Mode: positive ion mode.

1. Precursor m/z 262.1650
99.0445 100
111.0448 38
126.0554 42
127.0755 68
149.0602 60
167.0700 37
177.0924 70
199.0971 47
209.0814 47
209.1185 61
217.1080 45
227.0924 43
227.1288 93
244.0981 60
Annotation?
Ion formula probably C12H24NO5+. (p = 0.63). Elutes at 4.6 min.
Peaks:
m/z 99.0445 C5H7O2+
m/z 111.0448 C6H7O2+
m/z 126.0554 C6H8NO2+
m/z 127.0755 C7H11O2+
m/z 149.0602 C9H9O2+
m/z 167.0700 C9H11O3+
m/z 199.0971 C10H15O4+
m/z 217.1080 C10H17O5+
m/z 227.1288 C12H19O4+

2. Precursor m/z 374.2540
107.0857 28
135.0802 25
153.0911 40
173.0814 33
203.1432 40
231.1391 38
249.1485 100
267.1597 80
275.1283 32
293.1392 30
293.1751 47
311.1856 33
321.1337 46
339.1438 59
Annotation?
Probably not a sample metabolite as such: calcium adduct ion, CaC14H39N4O3Na+. (p = 0.64). Elutes at 4.9 min.

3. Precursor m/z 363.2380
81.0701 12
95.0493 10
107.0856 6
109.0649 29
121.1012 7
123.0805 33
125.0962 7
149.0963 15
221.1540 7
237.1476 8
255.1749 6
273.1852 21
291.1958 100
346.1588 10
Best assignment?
Likely formula C18H34O7 ([M+H]+, ion C18H35O7+). (p = 0.83). Elutes at 5.2 min.
Peaks:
m/z 81.0701 C6H9+
m/z 95.0493 C6H7O+
m/z 107.0856 C8H11+
m/z 109.0649 C7H9O+
m/z 121.1012 C9H13+
m/z 123.0805 C8H11O+
m/z 125.0962 C8H13O+
m/z 149.0963 C10H13O+
m/z 273.1852 C18H25O2+
m/z 291.1958 C18H27O3+

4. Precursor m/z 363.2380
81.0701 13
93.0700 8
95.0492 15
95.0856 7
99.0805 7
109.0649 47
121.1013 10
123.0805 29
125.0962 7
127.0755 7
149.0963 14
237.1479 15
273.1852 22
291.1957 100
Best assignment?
Likely formula C18H34O7 ([M+H]+, ion C18H35O7+). (p = 0.83). Elutes at 5.1 min.
Peaks:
m/z 81.0701 C6H9+
m/z 93.0700 C7H9+
m/z 95.0492 C6H7O+
m/z 95.0856 C7H11+
m/z 99.0805 C6H11O+
m/z 109.0649 C7H9O+
m/z 121.1013 C9H13+
m/z 123.0805 C8H11O+
m/z 125.0962 C8H13O+
m/z 127.0755 C7H11O2+
m/z 149.0963 C10H13O+
m/z 273.1852 C18H25O2+
m/z 291.1957 C18H27O3+

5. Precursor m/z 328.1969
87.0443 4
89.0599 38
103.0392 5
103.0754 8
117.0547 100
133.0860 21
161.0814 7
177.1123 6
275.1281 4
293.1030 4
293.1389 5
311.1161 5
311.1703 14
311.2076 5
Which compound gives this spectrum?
Tentatively COC(=O)COCCOCCOCCOCCOCCO or a related isomer (C13H26O8, [M+NH4]+). (p = 0.52). Elutes at 3.8 min.
Candidates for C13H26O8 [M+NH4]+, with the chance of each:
COC(=O)COCCOCCOCCOCCOCCO: 0.24
something else: 0.76
Peaks:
m/z 87.0443 C4H7O2+
m/z 89.0599 C4H9O2+
m/z 103.0392 C4H7O3+
m/z 103.0754 C5H11O2+
m/z 117.0547 C5H9O3+
m/z 133.0860 C6H13O3+
m/z 161.0814 C7H13O4+
m/z 177.1123 C8H17O4+
m/z 311.1703 C13H27O8+

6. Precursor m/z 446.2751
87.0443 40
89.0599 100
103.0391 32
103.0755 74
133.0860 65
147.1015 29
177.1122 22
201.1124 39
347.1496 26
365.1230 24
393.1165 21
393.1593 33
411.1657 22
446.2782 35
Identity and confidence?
Ion formula probably C22H40NO8+. (p = 0.65). Elutes at 4.5 min.
Peaks:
m/z 87.0443 C4H7O2+
m/z 89.0599 C4H9O2+
m/z 103.0391 C4H7O3+
m/z 103.0755 C5H11O2+
m/z 133.0860 C6H13O3+
m/z 147.1015 C7H15O3+
m/z 177.1122 C8H17O4+
m/z 201.1124 C10H17O4+
m/z 446.2782 C22H40NO8+ (precursor)

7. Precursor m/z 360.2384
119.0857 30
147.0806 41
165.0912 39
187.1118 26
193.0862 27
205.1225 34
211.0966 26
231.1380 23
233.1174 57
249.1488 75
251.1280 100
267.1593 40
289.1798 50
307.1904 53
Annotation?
Likely formula C18H30O6 ([M+NH4]+, ion C18H34NO6+). (p = 0.90). Elutes at 5.2 min.
Peaks:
m/z 119.0857 C9H11+
m/z 147.0806 C10H11O+
m/z 165.0912 C10H13O2+
m/z 187.1118 C13H15O+
m/z 193.0862 C11H13O3+
m/z 231.1380 C15H19O2+
m/z 249.1488 C15H21O3+
m/z 267.1593 C15H23O4+
m/z 289.1798 C18H25O3+
m/z 307.1904 C18H27O4+

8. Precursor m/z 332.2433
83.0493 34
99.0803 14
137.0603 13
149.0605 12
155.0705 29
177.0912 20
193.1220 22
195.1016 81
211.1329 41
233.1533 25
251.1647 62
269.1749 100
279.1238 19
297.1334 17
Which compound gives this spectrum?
Likely formula C17H30O5 ([M+NH4]+, ion C17H34NO5+). (p = 0.79). Elutes at 4.9 min.
Peaks:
m/z 83.0493 C5H7O+
m/z 99.0803 C6H11O+
m/z 137.0603 C8H9O2+
m/z 149.0605 C9H9O2+
m/z 155.0705 C8H11O3+
m/z 177.0912 C11H13O2+
m/z 233.1533 C15H21O2+
m/z 251.1647 C15H23O3+
m/z 269.1749 C15H25O4+

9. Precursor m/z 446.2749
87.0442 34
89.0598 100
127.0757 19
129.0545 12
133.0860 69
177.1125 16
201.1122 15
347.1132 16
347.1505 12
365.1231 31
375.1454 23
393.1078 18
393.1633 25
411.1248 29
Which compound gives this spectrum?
Ion formula probably C22H40NO8+. (p = 0.65). Elutes at 4.2 min.
Peaks:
m/z 87.0442 C4H7O2+
m/z 89.0598 C4H9O2+
m/z 127.0757 C7H11O2+
m/z 133.0860 C6H13O3+
m/z 177.1125 C8H17O4+
m/z 201.1122 C10H17O4+

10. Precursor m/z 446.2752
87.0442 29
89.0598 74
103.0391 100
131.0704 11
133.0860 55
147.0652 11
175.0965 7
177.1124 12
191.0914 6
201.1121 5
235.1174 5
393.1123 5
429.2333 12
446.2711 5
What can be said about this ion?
Ion formula probably C22H40NO8+. A better scan would help confirm this. (p = 0.70). Elutes at 3.9 min.
Peaks:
m/z 87.0442 C4H7O2+
m/z 89.0598 C4H9O2+
m/z 103.0391 C4H7O3+
m/z 131.0704 C6H11O3+
m/z 133.0860 C6H13O3+
m/z 147.0652 C6H11O4+
m/z 175.0965 C8H15O4+
m/z 177.1124 C8H17O4+
m/z 191.0914 C8H15O5+
m/z 201.1121 C10H17O4+
m/z 235.1174 C10H19O6+
m/z 446.2711 C22H40NO8+ (precursor)

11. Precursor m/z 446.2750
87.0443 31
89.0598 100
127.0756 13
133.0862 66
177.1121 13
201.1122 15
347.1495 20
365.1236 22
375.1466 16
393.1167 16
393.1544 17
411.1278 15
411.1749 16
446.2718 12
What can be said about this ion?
Ion formula probably C22H40NO8+. (p = 0.65). Elutes at 4.3 min.
Peaks:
m/z 87.0443 C4H7O2+
m/z 89.0598 C4H9O2+
m/z 127.0756 C7H11O2+
m/z 133.0862 C6H13O3+
m/z 177.1121 C8H17O4+
m/z 201.1122 C10H17O4+
m/z 446.2718 C22H40NO8+ (precursor)

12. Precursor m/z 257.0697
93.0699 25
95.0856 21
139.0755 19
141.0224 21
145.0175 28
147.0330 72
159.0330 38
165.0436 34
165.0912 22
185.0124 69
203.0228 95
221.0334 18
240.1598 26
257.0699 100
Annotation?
Low-mass fragments fit 95.0856 C7H11+, 93.0699 C7H9+. Elutes at 4.3 min.

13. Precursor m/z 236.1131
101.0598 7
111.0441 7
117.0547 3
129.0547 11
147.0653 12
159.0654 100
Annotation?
Tentatively triacetin, CC(=O)OCC(COC(C)=O)OC(C)=O (C9H14O6, [M+NH4]+). (p = 0.68). Elutes at 5.1 min.
Candidates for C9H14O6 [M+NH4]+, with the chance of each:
triacetin, CC(=O)OCC(COC(C)=O)OC(C)=O: 0.68
1,1-diacetyloxypropan-2-yl acetate, CC(=O)OC(C)C(OC(C)=O)OC(C)=O: 0.04
something else: 0.28
Peaks:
m/z 101.0598 C5H9O2+
m/z 111.0441 C6H7O2+
m/z 147.0653 C6H11O4+
m/z 159.0654 C7H11O4+

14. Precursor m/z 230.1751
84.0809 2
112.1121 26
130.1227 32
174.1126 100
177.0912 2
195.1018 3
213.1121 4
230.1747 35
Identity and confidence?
Likely Icaridin, CCC(C)OC(=O)N1CCCCC1CCO (C12H23NO3, [M+H]+). (p = 0.81). Elutes at 4.7 min.
Candidates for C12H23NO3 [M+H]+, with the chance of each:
Icaridin, CCC(C)OC(=O)N1CCCCC1CCO: 0.81
something else: 0.19
Peaks:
m/z 112.1121 C7H14N+
m/z 130.1227 C7H16NO+ from *N1CCCCC1CCO
m/z 174.1126 C8H16NO3+ from *OC(=O)N1CCCCC1CCO
m/z 230.1747 C12H24NO3+ (precursor)

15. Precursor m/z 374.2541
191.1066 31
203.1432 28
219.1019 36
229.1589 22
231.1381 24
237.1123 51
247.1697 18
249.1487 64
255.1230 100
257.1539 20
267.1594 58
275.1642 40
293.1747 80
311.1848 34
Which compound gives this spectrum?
Probably not a sample metabolite as such: calcium adduct ion, CaC14H39N4O3Na+. (p = 0.64). Elutes at 5.2 min.

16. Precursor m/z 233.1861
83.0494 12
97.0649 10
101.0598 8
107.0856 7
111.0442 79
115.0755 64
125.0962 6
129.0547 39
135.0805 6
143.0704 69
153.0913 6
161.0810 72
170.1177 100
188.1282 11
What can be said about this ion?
Likely formula C11H21NO3 ([M+NH4]+, ion C11H25N2O3+). A better scan would help confirm this. (p = 0.80). Elutes at 4.2 min.
Peaks:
m/z 83.0494 C5H7O+
m/z 97.0649 C6H9O+
m/z 101.0598 C5H9O2+
m/z 107.0856 C8H11+
m/z 111.0442 C6H7O2+
m/z 115.0755 C6H11O2+
m/z 125.0962 C8H13O+
m/z 170.1177 C9H16NO2+
m/z 188.1282 C9H18NO3+

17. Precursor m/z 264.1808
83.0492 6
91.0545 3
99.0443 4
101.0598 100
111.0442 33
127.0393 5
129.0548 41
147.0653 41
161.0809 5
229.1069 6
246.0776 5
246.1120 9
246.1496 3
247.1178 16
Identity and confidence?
Ion formula probably C12H26NO5+. (p = 0.88). Elutes at 4.2 min.
Peaks:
m/z 83.0492 C5H7O+
m/z 101.0598 C5H9O2+
m/z 111.0442 C6H7O2+
m/z 127.0393 C6H7O3+
m/z 147.0653 C6H11O4+
m/z 161.0809 C7H13O4+

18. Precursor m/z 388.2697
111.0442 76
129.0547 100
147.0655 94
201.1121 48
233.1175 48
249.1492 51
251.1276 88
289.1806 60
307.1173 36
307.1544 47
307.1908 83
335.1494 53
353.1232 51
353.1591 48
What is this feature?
Ion formula probably C20H38NO6+. (p = 0.69). Elutes at 5.1 min.
Candidates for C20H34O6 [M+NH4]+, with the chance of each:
TXB2, CCCCCC(O)C=CC1OC(O)CC(O)C1CC=CCCCC(=O)O: 0.21
something else: 0.79
Peaks:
m/z 111.0442 C6H7O2+
m/z 147.0655 C6H11O4+
m/z 201.1121 C10H17O4+
m/z 289.1806 C18H25O3+
m/z 307.1908 C18H27O4+

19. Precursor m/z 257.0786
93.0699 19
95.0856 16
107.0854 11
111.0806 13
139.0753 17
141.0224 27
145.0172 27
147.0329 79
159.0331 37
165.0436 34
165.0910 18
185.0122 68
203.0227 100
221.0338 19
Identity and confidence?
Low-mass fragments fit 111.0806 C7H11O+, 107.0854 C8H11+, 95.0856 C7H11+, 93.0699 C7H9+. Elutes at 4.3 min.

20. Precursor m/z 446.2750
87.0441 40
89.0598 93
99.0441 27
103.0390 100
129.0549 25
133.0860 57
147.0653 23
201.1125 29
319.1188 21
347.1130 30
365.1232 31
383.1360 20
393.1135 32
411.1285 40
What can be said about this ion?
Ion formula probably C22H40NO8+. A better scan would help confirm this. (p = 0.71). Elutes at 3.7 min.
Peaks:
m/z 87.0441 C4H7O2+
m/z 89.0598 C4H9O2+
m/z 99.0441 C5H7O2+
m/z 103.0390 C4H7O3+
m/z 133.0860 C6H13O3+
m/z 147.0653 C6H11O4+
m/z 201.1125 C10H17O4+

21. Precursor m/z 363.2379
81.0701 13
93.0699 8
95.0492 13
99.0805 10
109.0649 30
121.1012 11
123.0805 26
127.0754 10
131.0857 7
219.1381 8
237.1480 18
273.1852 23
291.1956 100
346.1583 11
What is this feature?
Likely formula C18H34O7 ([M+H]+, ion C18H35O7+). (p = 0.83). Elutes at 5.0 min.
Peaks:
m/z 81.0701 C6H9+
m/z 93.0699 C7H9+
m/z 95.0492 C6H7O+
m/z 99.0805 C6H11O+
m/z 109.0649 C7H9O+
m/z 121.1012 C9H13+
m/z 123.0805 C8H11O+
m/z 127.0754 C7H11O2+
m/z 131.0857 C10H11+
m/z 273.1852 C18H25O2+
m/z 291.1956 C18H27O3+

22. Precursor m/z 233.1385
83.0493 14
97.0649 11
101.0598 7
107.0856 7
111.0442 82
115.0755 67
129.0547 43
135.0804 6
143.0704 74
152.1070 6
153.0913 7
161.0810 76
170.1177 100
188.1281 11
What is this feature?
Likely formula C11H20O5 ([M+H]+, ion C11H21O5+). (p = 0.96). Elutes at 4.1 min.
Candidates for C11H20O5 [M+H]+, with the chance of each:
6-O-(4-hydroxybutyl) 1-O-methyl hexanedioate, COC(=O)CCCCC(=O)OCCCCO: 0.14
7-(4-hydroxybutoxy)-7-oxoheptanoic acid, O=C(O)CCCCCC(=O)OCCCCO: 0.14
neopentyl glycol adipate, CC(C)(CO)COC(=O)CCCCC(=O)O: 0.03
something else: 0.69
Peaks:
m/z 83.0493 C5H7O+
m/z 97.0649 C6H9O+
m/z 101.0598 C5H9O2+
m/z 107.0856 C8H11+
m/z 111.0442 C6H7O2+
m/z 115.0755 C6H11O2+
m/z 135.0804 C9H11O+
m/z 143.0704 C7H11O3+
m/z 153.0913 C9H13O2+
m/z 161.0810 C7H13O4+

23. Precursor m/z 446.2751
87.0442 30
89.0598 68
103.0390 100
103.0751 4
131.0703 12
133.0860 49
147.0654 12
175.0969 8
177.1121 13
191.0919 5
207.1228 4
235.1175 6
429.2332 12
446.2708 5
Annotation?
Ion formula probably C22H40NO8+. A better scan would help confirm this. (p = 0.70). Elutes at 4.0 min.
Peaks:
m/z 87.0442 C4H7O2+
m/z 89.0598 C4H9O2+
m/z 103.0390 C4H7O3+
m/z 103.0751 C5H11O2+
m/z 131.0703 C6H11O3+
m/z 133.0860 C6H13O3+
m/z 147.0654 C6H11O4+
m/z 175.0969 C8H15O4+
m/z 177.1121 C8H17O4+
m/z 191.0919 C8H15O5+
m/z 207.1228 C9H19O5+
m/z 235.1175 C10H19O6+
m/z 446.2708 C22H40NO8+ (precursor)

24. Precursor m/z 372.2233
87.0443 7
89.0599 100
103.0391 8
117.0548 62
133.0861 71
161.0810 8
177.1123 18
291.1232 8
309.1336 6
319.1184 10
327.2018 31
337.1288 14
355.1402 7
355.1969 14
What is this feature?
Tentatively COC(=O)COCCOCCOCCOCCOCCOCCO (C15H30O9, [M+NH4]+). (p = 0.70). Elutes at 4.1 min.
Candidates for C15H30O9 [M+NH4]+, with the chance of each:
COC(=O)COCCOCCOCCOCCOCCOCCO: 0.70
O=C(O)CCOCCOCCOCCOCCOCCOCCO: 0.05
something else: 0.25
Peaks:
m/z 87.0443 C4H7O2+
m/z 89.0599 C4H9O2+
m/z 103.0391 C4H7O3+
m/z 117.0548 C5H9O3+
m/z 133.0861 C6H13O3+
m/z 161.0810 C7H13O4+
m/z 177.1123 C8H17O4+
m/z 327.2018 C14H31O8+
m/z 355.1969 C15H31O9+

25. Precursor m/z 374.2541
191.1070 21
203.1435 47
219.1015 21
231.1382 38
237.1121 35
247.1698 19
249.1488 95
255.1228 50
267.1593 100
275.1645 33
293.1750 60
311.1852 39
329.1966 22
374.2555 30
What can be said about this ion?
Probably not a sample metabolite as such: calcium adduct ion, CaC14H39N4O3Na+. (p = 0.64). Elutes at 5.1 min.

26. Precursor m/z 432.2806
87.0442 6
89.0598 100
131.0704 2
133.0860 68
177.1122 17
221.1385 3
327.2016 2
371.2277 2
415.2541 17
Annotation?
Likely Nonaethylene glycol, OCCOCCOCCOCCOCCOCCOCCOCCOCCO (C18H38O10, [M+NH4]+). (p = 0.88). Elutes at 3.9 min.
Candidates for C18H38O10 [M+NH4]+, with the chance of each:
Nonaethylene glycol, OCCOCCOCCOCCOCCOCCOCCOCCOCCO: 0.88
something else: 0.12
Peaks:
m/z 87.0442 C4H7O2+
m/z 89.0598 C4H9O2+ from *CCOCCO
m/z 133.0860 C6H13O3+ from *CCOCCOCCO
m/z 177.1122 C8H17O4+ from *CCOCCOCCOCCO
m/z 415.2541 C18H39O10+

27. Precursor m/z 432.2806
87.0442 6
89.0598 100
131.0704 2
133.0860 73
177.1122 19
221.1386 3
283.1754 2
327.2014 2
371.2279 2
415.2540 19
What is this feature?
Likely Nonaethylene glycol, OCCOCCOCCOCCOCCOCCOCCOCCOCCO (C18H38O10, [M+NH4]+). Likely class: Organooxygen compounds. (p = 0.88). Elutes at 3.8 min.
Candidates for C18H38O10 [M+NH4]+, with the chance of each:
Nonaethylene glycol, OCCOCCOCCOCCOCCOCCOCCOCCOCCO: 0.88
something else: 0.12
Peaks:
m/z 87.0442 C4H7O2+
m/z 89.0598 C4H9O2+ from *CCOCCO
m/z 133.0860 C6H13O3+ from *CCOCCOCCO
m/z 177.1122 C8H17O4+ from *CCOCCOCCOCCO
m/z 415.2540 C18H39O10+

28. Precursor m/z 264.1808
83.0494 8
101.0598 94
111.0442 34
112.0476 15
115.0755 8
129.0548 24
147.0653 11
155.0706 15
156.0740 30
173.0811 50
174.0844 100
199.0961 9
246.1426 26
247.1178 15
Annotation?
Likely formula C12H22O5 ([M+NH4]+, ion C12H26NO5+). Much of the strong signal is not assigned to this ion. Elutes at 4.5 min.

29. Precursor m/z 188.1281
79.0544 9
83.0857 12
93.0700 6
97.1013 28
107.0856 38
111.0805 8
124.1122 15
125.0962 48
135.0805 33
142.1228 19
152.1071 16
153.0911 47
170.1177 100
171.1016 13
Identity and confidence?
Tentatively 9-amino-9-oxononanoic acid, NC(=O)CCCCCCCC(=O)O (C9H17NO3, [M+H]+). Likely class: Fatty Acyls. (p = 0.53). Elutes at 4.0 min.
Candidates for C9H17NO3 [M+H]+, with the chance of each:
9-amino-9-oxononanoic acid, NC(=O)CCCCCCCC(=O)O: 0.53
8-amino-7-oxononanoic acid, CC(N)C(=O)CCCCCC(=O)O: 0.07
8-amino-2-methyl-8-oxooctanoic acid, CC(CCCCCC(N)=O)C(=O)O: 0.05
something else: 0.35
Peaks:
m/z 79.0544 C6H7+
m/z 83.0857 C6H11+
m/z 93.0700 C7H9+
m/z 97.1013 C7H13+
m/z 107.0856 C8H11+
m/z 111.0805 C7H11O+
m/z 124.1122 C8H14N+
m/z 125.0962 C8H13O+
m/z 135.0805 C9H11O+
m/z 142.1228 C8H16NO+
m/z 152.1071 C9H14NO+
m/z 153.0911 C9H13O2+
m/z 170.1177 C9H16NO2+
m/z 171.1016 C9H15O3+

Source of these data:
Source given for the study: environmental samples
Acquired on: Q Exactive
Study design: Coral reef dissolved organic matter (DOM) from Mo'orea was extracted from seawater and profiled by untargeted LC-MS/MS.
Setting: coral reef, Mo'orea
Method: Q Exactive LC-MS/MS, PPL extract
Material: seawater DOM (PPL extract)
Project: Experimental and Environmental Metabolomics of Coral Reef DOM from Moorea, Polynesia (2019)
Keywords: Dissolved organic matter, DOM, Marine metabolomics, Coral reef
